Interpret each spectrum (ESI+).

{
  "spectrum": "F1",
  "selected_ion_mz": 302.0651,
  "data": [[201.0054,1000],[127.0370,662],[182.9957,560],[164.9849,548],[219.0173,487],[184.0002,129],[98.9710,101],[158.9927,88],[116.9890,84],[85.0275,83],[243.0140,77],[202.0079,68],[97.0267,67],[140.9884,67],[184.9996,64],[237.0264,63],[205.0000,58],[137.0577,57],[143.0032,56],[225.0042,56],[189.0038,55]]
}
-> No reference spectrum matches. Formula: undetermined. Small ions: 85.0275 C4H5O2+. Elutes at 3.1 min.

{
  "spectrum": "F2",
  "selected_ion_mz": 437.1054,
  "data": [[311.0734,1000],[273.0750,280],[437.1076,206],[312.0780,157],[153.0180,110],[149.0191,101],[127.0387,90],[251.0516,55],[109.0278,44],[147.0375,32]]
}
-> Tentative composition C18H22NaO11+. Confidence 0.67. Elutes at 4.0 min.
Assigned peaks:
109.0278: C6H5O2+
127.0387: C6H7O3+
149.0191: C6H6NaO3+
153.0180: C7H5O4+
273.0750: C15H13O5+
437.1076: C18H22NaO11+ precursor

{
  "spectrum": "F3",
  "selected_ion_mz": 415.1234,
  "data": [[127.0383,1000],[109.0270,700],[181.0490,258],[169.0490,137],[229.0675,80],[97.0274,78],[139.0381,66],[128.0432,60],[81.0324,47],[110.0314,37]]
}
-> Ion C18H23O11+, likely [M+H]+ of C18H22O11; structure open. Confidence 0.80. Elutes at 4.0 min.
Assigned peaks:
81.0324: C5H5O+
97.0274: C5H5O2+
109.0270: C6H5O2+
127.0383: C6H7O3+
139.0381: C7H7O3+
169.0490: C8H9O4+
181.0490: C9H9O4+
229.0675: C10H13O6+

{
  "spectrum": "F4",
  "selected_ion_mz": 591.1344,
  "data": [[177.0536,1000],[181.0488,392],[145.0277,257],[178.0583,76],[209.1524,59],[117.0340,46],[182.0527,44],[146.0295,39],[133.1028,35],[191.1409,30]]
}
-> Tentative composition C27H27O15+. Another ion of the same compound would help confirm this. Confidence 0.72. Elutes at 4.2 min.
Assigned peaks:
117.0340: C8H5O+
145.0277: C9H5O2+
177.0536: C10H9O3+
181.0488: C9H9O4+

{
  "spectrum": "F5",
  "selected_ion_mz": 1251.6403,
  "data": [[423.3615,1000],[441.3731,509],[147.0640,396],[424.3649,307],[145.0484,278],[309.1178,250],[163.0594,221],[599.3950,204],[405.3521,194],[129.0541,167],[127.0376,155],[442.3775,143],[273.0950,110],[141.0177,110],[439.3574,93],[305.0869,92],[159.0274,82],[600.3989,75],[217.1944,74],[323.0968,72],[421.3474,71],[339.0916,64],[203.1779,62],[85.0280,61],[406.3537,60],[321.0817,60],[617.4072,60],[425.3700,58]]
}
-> [M+H]+ of C60H98O27; a weak lead is CC1OC(OC2C(OC3C(OC4C(O)C(C(=O)O)OC(OC5CCC6(C)C(CCC7(C)C6CC=C6C8CC(C)(C)CCC8(CO)C(O)CC67C)C5(C)C)C4OC4OC(CO)C(O)C(O)C4O)OC(CO)C(O)C3O)OC(C)C(O)C2O)C(O)C(O)C1O or something close to it. Confidence 0.52. Elutes at 4.7 min.
Assigned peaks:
85.0280: C4H5O2+
127.0376: C6H7O3+
129.0541: C6H9O3+
141.0177: C6H5O4+
145.0484: C6H9O4+
147.0640: C6H11O4+
159.0274: C6H7O5+
163.0594: C6H11O5+
203.1779: C15H23+
217.1944: C16H25+
273.0950: C12H17O7+
305.0869: C12H17O9+
309.1178: C12H21O9+
321.0817: C12H17O10+
323.0968: C12H19O10+
339.0916: C12H19O11+
423.3615: C30H47O+
439.3574: C30H47O2+
441.3731: C30H49O2+

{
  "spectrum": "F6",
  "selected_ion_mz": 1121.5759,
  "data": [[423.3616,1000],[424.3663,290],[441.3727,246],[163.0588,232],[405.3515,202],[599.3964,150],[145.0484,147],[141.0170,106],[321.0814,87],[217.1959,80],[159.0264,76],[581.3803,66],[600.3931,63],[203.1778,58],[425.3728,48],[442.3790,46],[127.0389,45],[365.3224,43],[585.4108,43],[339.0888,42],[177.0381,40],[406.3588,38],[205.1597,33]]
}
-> [M+H]+ of C54H88O24; a weak lead is Camellioside D, CC1(C)CCC2(CO)C(O)CC3(C)C(=CCC4C5(C)CCC(OC6OC(C(=O)O)C(O)C(OC7OC(CO)C(O)C(O)C7OC7OC(CO)C(O)C(O)C7O)C6OC6OC(CO)C(O)C(O)C6O)C(C)(C)C5CCC43C)C2C1 or something close to it. Likely class: Prenol lipids. Confidence 0.52. Elutes at 4.7 min.
Chance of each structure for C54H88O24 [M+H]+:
Camellioside D, CC1(C)CCC2(CO)C(O)CC3(C)C(=CCC4C5(C)CCC(OC6OC(C(=O)O)C(O)C(OC7OC(CO)C(O)C(O)C7OC7OC(CO)C(O)C(O)C7O)C6OC6OC(CO)C(O)C(O)C6O)C(C)(C)C5CCC43C)C2C1, p=7%
CC1(C)CC(OC2OC(CO)C(O)C(O)C2O)C2(C)CCC3(C)C(=CCC4C5(C)CCC(OC6OC(C(=O)O)C(O)C(O)C6OC6OC(CO)C(O)C(O)C6OC6OC(CO)C(O)C(O)C6O)C(C)(CO)C5CCC43C)C2C1 (in silico), p=3%
something else, p=90%
Assigned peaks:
127.0389: C6H7O3+
141.0170: C6H5O4+
145.0484: C6H9O4+
163.0588: C6H11O5+
203.1778: C15H23+
321.0814: C12H17O10+
339.0888: C12H19O11+
405.3515: C30H45+
423.3616: C30H47O+
425.3728: C30H49O+
441.3727: C30H49O2+

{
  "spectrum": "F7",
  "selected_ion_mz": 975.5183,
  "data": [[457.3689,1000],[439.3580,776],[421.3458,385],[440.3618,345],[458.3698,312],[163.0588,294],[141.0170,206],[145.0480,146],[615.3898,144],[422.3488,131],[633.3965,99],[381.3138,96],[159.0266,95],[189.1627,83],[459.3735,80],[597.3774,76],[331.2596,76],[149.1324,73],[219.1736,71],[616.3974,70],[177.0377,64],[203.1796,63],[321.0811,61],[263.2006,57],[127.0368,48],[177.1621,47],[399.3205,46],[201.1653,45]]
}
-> Ion C48H79O20+, likely [M+H]+ of C48H78O20; structure open. Confidence 0.94. Elutes at 4.8 min.
Assigned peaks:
141.0170: C6H5O4+
145.0480: C6H9O4+
149.1324: C11H17+
159.0266: C6H7O5+
163.0588: C6H11O5+
177.0377: C6H9O6+
177.1621: C13H21+
189.1627: C14H21+
203.1796: C15H23+
219.1736: C15H23O+
263.2006: C17H27O2+
321.0811: C12H17O10+
331.2596: C22H35O2+
381.3138: C27H41O+
399.3205: C27H43O2+
421.3458: C30H45O+
439.3580: C30H47O2+

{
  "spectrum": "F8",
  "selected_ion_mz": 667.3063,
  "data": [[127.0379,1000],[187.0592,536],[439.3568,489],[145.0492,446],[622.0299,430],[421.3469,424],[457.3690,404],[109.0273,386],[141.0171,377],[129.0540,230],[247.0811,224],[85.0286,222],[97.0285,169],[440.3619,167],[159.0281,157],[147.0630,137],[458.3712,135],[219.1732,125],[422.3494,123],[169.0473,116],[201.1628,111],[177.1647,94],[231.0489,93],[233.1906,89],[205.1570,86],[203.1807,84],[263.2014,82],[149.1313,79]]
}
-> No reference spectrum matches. Formula: undetermined. Small ions: 149.1313 C11H17+, 85.0286 C4H5O2+. Elutes at 4.8 min.

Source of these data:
Source given for the study: food metagenome
MS platform: maXis
Sample: extract: ethanol-water; material: food; method: C18 reverse phase, positive ESI, maXis Impact HD
Title: GFOP - Food - Plate1-26;28
Keywords: Food, Global FoodOmics, GFOP, Beverage
